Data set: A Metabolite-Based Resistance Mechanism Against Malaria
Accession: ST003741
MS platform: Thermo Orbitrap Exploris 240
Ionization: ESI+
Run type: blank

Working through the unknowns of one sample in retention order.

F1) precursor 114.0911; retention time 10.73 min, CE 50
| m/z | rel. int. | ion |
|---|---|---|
| 44.0494 | 100 | C2H6N+ (C4H6O lost) |
| 58.0650 | 18 | C3H8N+ (C3H4O lost) |
| 72.0808 | 72 | C4H10N+ (C2H2O lost) |
| 114.0919 | 81 | C6H12NO+ precursor |
Identity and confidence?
C6H12NO+; most likely C6H11NO as [M+H]+. No structure assigned. The spectrum may be mixed.

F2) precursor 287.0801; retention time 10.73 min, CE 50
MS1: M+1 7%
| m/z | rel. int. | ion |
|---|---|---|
| 133.9598 | 33 |  |
| 144.8845 | 33 |  |
| 177.0676 | 100 | C7H14O3P+ (C2H7O3P lost) |
| 180.0820 | 50 |  |
| 257.1298 | 32 |  |
| 279.7517 | 31 |  |
Best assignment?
Tentatively CCC1(COP(C)(=O)OC)COP(C)(=O)OC1 (C9H20O6P2, [M+H]+). This scan alone may not settle the call.
Ranked candidates for C9H20O6P2 [M+H]+: CCC1(COP(C)(=O)OC)COP(C)(=O)OC1, p=66%; something else, p=34%

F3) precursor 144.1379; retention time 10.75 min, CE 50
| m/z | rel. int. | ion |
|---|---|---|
| 44.0495 | 28 | C2H6N+ (C6H12O lost) |
| 51.9659 | 26 |  |
| 61.0736 | 26 |  |
| 72.0808 | 100 | C4H10N+ (C4H8O lost) |
Identity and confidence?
C8H18NO+; most likely C8H17NO as [M+H]+. No structure assigned. The spectrum may be mixed.

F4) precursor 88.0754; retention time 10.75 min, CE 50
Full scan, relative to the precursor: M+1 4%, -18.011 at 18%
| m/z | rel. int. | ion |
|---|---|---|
| 43.0178 | 28 | C2H3O+ (C2H7N lost) |
| 60.0680 | 7 |  |
| 70.0650 | 65 | C4H8N+ (H2O lost) |
| 88.0756 | 100 | C4H10NO+ precursor |
Identity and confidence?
C4H10NO+; most likely C4H9NO as [M+H]+. No structure assigned.

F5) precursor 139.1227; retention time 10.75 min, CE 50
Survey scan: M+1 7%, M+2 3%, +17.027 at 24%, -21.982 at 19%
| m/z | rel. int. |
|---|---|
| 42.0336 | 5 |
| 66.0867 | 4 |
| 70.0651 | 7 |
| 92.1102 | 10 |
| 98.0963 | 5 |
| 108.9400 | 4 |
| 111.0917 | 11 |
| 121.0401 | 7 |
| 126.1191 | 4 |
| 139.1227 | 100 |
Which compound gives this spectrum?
Composition C8H15N2+; not identified further.

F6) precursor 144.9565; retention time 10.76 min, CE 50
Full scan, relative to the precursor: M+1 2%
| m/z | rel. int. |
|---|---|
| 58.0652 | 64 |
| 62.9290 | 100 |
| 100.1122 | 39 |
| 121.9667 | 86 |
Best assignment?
Reads as inorganic or metal-containing ion.

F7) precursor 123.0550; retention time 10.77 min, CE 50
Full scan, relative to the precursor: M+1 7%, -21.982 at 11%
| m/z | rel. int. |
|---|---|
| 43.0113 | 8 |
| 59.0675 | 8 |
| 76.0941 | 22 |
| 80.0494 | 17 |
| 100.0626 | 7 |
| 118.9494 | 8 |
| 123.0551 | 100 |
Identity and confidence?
Best ion formula, uncertain: C6H7N2O+.

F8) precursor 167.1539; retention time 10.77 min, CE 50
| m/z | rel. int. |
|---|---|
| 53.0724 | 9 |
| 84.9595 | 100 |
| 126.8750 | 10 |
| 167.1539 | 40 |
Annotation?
Reads as inorganic or metal-containing ion. This scan alone may not settle the call. The spectrum may be mixed.
